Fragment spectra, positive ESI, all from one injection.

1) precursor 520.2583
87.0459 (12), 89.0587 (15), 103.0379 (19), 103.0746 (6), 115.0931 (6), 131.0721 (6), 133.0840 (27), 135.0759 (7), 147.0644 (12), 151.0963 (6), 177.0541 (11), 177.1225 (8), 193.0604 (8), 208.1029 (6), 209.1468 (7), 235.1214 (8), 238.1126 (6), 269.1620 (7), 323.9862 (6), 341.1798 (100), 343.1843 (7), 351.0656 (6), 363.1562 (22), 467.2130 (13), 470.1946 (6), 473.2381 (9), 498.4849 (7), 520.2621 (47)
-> Best ion formula, uncertain: C20H42NO14+. This scan alone may not settle the call. Confidence 0.73. Elutes at 95 s.
Possible structures for C20H38O14 [M+NH4]+ (probability): O=C(O)COCCOCCOCCOCCOCCOCCOC1OC(CO)C(O)C(O)C1O (in silico) (10%); not listed (90%)
Fragment ions: 89.0587 C4H9O2+; 103.0379 C4H7O3+; 103.0746 C5H11O2+; 133.0840 C6H13O3+; 147.0644 C6H11O4+; 151.0963 C6H15O4+; 177.0541 C10H9O3+; 341.1798 C14H29O9+ (loss of C6H13NO5); 467.2130 C20H35O12+ (loss of 2 H2O + NH3); 520.2621 precursor

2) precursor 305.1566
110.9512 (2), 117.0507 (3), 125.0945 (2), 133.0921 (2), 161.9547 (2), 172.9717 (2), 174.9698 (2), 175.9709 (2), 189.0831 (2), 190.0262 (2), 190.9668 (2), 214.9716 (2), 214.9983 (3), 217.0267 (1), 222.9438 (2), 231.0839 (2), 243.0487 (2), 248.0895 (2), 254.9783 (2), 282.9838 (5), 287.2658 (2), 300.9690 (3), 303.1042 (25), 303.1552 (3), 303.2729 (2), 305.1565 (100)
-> The ion is C12H26NaO7+. Another ion of the same compound would help confirm this. Elutes at 91 s.

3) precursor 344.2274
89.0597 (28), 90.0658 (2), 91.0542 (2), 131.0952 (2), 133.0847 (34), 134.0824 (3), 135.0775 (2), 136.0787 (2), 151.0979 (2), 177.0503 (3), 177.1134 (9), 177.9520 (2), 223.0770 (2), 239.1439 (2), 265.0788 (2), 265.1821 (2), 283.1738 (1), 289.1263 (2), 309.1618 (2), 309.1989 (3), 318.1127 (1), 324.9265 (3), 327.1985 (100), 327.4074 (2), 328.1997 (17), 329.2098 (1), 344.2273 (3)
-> Likely heptaethylene glycol, OCCOCCOCCOCCOCCOCCOCCO (C14H30O8, [M+NH4]+). Likely class: Organooxygen compounds. Confidence 0.85. Elutes at 100 s.
Possible structures for C14H30O8 [M+NH4]+ (probability): heptaethylene glycol, OCCOCCOCCOCCOCCOCCOCCO (85%); not listed (15%)
Fragment ions: 89.0597 C4H9O2+; 133.0847 C6H13O3+; 327.1985 C14H31O8+ (loss of NH3); 344.2273 precursor

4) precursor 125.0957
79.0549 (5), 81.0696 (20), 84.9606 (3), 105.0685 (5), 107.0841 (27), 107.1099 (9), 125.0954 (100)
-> Likely formula C8H12O ([M+H]+, ion C8H13O+). This scan alone may not settle the call. Confidence 0.80. Elutes at 104 s.
Possible structures for C8H12O [M+H]+ (probability): 3-propan-2-ylidenecyclopentan-1-one, CC(C)=C1CCC(=O)C1 (4%); 3,5-Dimethyl-2-cyclohexen-1-one, CC1=CC(=O)CC(C)C1 (4%); 2,4-dimethylcyclohex-2-en-1-one, CC1=CC(C)CCC1=O (4%); 1-(5-methylcyclopenten-1-yl)ethanone, CC(=O)C1=CCCC1C (3%); 2,3-Dimethyl-2-cyclohexen-1-one, CC1=C(C)C(=O)CCC1 (3%); not listed (82%)
Fragment ions: 79.0549 C6H7+ (loss of C2H6O); 81.0696 C6H9+ (loss of C2H4O); 107.0841 C8H11+ (loss of H2O); 125.0954 precursor

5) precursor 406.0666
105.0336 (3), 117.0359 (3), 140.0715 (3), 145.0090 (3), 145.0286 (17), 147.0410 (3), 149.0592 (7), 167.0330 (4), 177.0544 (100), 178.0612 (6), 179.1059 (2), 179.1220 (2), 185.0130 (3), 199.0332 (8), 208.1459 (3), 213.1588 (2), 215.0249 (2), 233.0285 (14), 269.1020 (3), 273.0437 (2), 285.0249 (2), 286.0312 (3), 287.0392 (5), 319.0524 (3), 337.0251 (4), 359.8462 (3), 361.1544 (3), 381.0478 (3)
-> Formula candidates: C15H15F3N3O5S+ 0.13. Elutes at 89 s.

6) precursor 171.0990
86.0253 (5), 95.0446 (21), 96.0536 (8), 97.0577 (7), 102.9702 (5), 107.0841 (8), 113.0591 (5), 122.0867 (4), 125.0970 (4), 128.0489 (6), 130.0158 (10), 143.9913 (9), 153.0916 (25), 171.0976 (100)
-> The ion is C7H16NaO3+. Another ion of the same compound would help confirm this. Elutes at 94 s.

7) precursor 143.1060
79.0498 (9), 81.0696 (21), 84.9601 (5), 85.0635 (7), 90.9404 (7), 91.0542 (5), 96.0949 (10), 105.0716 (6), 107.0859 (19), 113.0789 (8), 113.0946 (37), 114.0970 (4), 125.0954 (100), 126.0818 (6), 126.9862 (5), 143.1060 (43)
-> Likely formula C8H14O2 ([M+H]+, ion C8H15O2+). This scan alone may not settle the call. Confidence 0.88. Elutes at 105 s.
Possible structures for C8H14O2 [M+H]+ (probability): CCCC1CCCC(=O)O1 (12%); (4-methyl-7-oxabicyclo[2.2.1]heptan-1-yl)methanol, CC12CCC(CO)(CC1)O2 (5%); 2-oxabicyclo[3.3.1]nonan-5-ol, OC12CCCC(C1)OCC2 (4%); not listed (79%)
Fragment ions: 81.0696 C6H9+ (loss of C2H6O2); 85.0635 C5H9O+ (loss of C3H6O); 91.0542 C7H7+ (loss of CH8O2); 107.0859 C8H11+ (loss of 2 H2O); 113.0946 C7H13O+ (loss of CH2O); 125.0954 C8H13O+ (loss of H2O); 143.1060 precursor

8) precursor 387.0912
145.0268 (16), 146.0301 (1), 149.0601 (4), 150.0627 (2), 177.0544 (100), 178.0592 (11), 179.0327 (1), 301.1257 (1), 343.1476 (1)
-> [M+H]+ of C16H18O11; best candidate, uncertain: O-Feruloylgalactaric acid, COc1cc(C=CC(=O)OC(C(=O)O)C(O)C(O)C(O)C(=O)O)ccc1O. Confidence 0.50. Elutes at 92 s.
Possible structures for C16H18O11 [M+H]+ (probability): O-Feruloylgalactaric acid, COc1cc(C=CC(=O)OC(C(=O)O)C(O)C(O)C(O)C(=O)O)ccc1O (50%); not listed (50%)
Fragment ions: 145.0268 C9H5O2+; 177.0544 C10H9O3+

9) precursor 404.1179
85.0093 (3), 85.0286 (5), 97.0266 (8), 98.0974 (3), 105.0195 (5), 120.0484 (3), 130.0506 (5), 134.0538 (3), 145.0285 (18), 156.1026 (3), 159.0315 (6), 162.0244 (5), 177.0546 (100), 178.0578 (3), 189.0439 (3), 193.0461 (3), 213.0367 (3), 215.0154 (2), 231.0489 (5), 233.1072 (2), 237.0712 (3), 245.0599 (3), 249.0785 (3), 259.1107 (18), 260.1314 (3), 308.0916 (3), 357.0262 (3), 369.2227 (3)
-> Best ion formula, uncertain: C16H22NO11+. Another ion of the same compound would help confirm this. Confidence 0.87. Elutes at 95 s.
Fragment ions: 85.0286 C4H5O2+; 97.0266 C5H5O2+; 145.0285 C9H5O2+; 177.0546 C10H9O3+; 231.0489 C9H11O7+ (loss of C7H11NO4)

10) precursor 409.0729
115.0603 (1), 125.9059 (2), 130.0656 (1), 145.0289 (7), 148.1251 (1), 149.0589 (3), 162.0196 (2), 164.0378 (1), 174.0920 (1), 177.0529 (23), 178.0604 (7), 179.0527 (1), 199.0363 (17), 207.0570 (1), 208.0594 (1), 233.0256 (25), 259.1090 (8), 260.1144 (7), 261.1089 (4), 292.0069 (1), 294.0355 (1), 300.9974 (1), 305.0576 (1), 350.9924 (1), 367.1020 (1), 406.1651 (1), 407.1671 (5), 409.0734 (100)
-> Best ion formula, uncertain: C16H18NaO11+. Confidence 0.58. Elutes at 99 s.
Possible structures for C16H18O11 [M+Na]+ (probability): O-Feruloylgalactaric acid, COc1cc(C=CC(=O)OC(C(=O)O)C(O)C(O)C(O)C(=O)O)ccc1O (15%); not listed (85%)
Fragment ions: 145.0289 C9H5O2+; 149.0589 C9H9O2+; 179.0527 C6H11O6+; 233.0256 C6H10NaO8+ (loss of C10H8O3); 350.9924 C12H8NaO11+ (loss of C4H10); 409.0734 precursor

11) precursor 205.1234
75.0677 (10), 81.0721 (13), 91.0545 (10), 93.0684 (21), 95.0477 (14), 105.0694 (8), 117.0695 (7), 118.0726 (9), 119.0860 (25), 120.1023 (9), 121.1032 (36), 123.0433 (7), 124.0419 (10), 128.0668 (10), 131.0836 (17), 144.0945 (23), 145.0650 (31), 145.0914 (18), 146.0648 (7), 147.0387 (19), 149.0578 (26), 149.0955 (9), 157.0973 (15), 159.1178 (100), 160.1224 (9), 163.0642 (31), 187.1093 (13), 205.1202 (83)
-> Best ion formula, uncertain: C13H17O2+. Confidence 0.84. Elutes at 111 s.
Fragment ions: 91.0545 C7H7+ (loss of C6H10O2); 93.0684 C7H9+ (loss of C6H8O2); 95.0477 C6H7O+ (loss of C7H10O); 105.0694 C8H9+ (loss of C5H8O2); 117.0695 C9H9+ (loss of C4H8O2); 119.0860 C9H11+ (loss of C4H6O2); 123.0433 C7H7O2+ (loss of C6H10); 131.0836 C10H11+ (loss of C3H6O2); 145.0650 C10H9O+ (loss of C3H8O); 149.0578 C9H9O2+ (loss of C4H8); 149.0955 C10H13O+ (loss of C3H4O); 159.1178 C12H15+ (loss of CH2O2); 187.1093 C13H15O+ (loss of H2O); 205.1202 precursor

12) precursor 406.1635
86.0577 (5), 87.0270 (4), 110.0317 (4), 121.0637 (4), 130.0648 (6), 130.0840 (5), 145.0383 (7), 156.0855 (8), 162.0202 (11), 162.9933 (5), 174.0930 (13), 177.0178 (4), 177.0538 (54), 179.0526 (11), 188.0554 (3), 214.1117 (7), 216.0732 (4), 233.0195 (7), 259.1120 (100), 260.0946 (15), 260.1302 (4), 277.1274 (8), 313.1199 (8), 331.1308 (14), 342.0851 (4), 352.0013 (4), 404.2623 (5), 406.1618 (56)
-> Best ion formula, uncertain: C24H24NO5+. This scan alone may not settle the call. Confidence 0.82. Elutes at 97 s.
Fragment ions: 130.0648 C9H8N+; 177.0178 C9H5O4+; 177.0538 C10H9O3+; 259.1120 C19H15O+ (loss of C5H9NO4); 313.1199 C22H17O2+ (loss of C2H7NO3); 331.1308 C22H19O3+ (loss of C2H5NO2); 406.1618 precursor

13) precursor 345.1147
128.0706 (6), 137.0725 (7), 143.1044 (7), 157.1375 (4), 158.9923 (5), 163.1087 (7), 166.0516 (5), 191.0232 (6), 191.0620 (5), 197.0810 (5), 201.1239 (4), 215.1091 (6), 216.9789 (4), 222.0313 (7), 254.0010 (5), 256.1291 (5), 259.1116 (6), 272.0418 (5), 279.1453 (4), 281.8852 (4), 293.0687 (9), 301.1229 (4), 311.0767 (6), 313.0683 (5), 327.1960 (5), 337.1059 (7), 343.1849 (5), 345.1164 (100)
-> Best ion formula, uncertain: C13H22NaO9+. Another ion of the same compound would help confirm this. Elutes at 105 s.

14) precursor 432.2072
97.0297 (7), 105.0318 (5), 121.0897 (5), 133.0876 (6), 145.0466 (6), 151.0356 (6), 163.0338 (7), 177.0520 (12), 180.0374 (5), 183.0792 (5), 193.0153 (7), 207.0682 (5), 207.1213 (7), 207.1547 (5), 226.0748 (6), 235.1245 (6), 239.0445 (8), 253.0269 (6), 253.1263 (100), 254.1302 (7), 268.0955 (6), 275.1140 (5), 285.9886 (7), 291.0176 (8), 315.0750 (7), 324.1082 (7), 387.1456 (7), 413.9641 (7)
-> Likely formula C16H30O12 ([M+NH4]+, ion C16H34NO12+). This scan alone may not settle the call. Confidence 0.83. Elutes at 81 s.
Fragment ions: 105.0318 C7H5O+; 183.0792 C13H11O+; 207.1213 C9H19O5+; 253.1263 C10H21O7+ (loss of C6H13NO5); 387.1456 C14H27O12+ (loss of C2H7N)

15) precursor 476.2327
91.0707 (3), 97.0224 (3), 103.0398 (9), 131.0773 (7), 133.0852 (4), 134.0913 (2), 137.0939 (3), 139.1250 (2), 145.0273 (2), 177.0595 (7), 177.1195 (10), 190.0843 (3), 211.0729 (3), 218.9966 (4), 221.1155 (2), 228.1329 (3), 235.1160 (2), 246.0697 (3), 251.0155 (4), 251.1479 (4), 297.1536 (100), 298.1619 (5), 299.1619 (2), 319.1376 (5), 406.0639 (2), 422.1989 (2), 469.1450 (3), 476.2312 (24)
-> Best ion formula, uncertain: C18H38NO13+. This scan alone may not settle the call. Confidence 0.70. Elutes at 88 s.
Fragment ions: 103.0398 C4H7O3+; 133.0852 C6H13O3+; 251.1479 C11H23O6+; 297.1536 C12H25O8+ (loss of C6H13NO5); 298.1619 C15H24NO5+ (loss of C3H14O8); 476.2312 precursor

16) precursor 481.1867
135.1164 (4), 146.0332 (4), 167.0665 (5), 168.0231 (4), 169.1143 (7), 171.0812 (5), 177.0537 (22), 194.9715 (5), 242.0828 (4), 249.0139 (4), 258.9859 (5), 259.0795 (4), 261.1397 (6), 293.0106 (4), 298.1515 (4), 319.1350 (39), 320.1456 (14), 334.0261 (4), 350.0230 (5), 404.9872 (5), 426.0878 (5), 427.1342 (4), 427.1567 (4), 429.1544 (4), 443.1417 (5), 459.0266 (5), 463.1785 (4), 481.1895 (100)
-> Best ion formula, uncertain: C18H34NaO13+. Another ion of the same compound would help confirm this. Confidence 0.65. Elutes at 89 s.
Fragment ions: 135.1164 C10H15+; 167.0665 C7H12NaO3+; 171.0812 C12H11O+; 177.0537 C10H9O3+; 293.0106 C7H10NaO11+ (loss of C11H24O2); 319.1350 C12H24NaO8+ (loss of C6H10O5); 429.1544 C14H30NaO13+ (loss of C4H4); 463.1785 C18H32NaO12+ (loss of H2O); 481.1895 precursor

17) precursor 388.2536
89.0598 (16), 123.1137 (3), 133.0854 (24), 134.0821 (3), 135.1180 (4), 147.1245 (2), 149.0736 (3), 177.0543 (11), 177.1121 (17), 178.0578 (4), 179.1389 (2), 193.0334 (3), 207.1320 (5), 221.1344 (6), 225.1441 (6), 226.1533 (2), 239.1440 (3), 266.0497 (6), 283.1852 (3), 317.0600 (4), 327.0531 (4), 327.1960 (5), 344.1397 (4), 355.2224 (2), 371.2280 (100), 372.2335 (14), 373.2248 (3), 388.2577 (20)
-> Likely Octaethylene glycol, OCCOCCOCCOCCOCCOCCOCCOCCO (C16H34O9, [M+NH4]+). Likely class: Organooxygen compounds. This scan alone may not settle the call. Confidence 0.85. Elutes at 110 s.
Possible structures for C16H34O9 [M+NH4]+ (probability): Octaethylene glycol, OCCOCCOCCOCCOCCOCCOCCOCCO (85%); not listed (15%)
Fragment ions: 89.0598 C4H9O2+; 133.0854 C6H13O3+; 177.0543 C10H9O3+; 177.1121 C8H17O4+; 371.2280 C16H35O9+ (loss of NH3)

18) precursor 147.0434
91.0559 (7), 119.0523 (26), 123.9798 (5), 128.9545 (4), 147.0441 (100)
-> The ion is C9H7O2+. This scan alone may not settle the call. Elutes at 84 s.

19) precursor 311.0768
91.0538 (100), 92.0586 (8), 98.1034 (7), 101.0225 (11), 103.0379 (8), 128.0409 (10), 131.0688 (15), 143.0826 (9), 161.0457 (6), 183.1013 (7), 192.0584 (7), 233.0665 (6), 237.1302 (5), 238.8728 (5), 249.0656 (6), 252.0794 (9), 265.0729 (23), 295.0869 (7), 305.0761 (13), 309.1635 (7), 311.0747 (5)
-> Likely formula C14H14O8 ([M+H]+, ion C14H15O8+). This scan alone may not settle the call. Confidence 0.79. Elutes at 99 s.
Fragment ions: 91.0538 C7H7+; 101.0225 C4H5O3+; 103.0379 C4H7O3+; 131.0688 C6H11O3+ (loss of C8H4O5); 311.0747 precursor

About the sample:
Organism: Citrus sinensis
Acquired on: maXis 4G
Material: leaf
Extract: ethanol (100%)
Project: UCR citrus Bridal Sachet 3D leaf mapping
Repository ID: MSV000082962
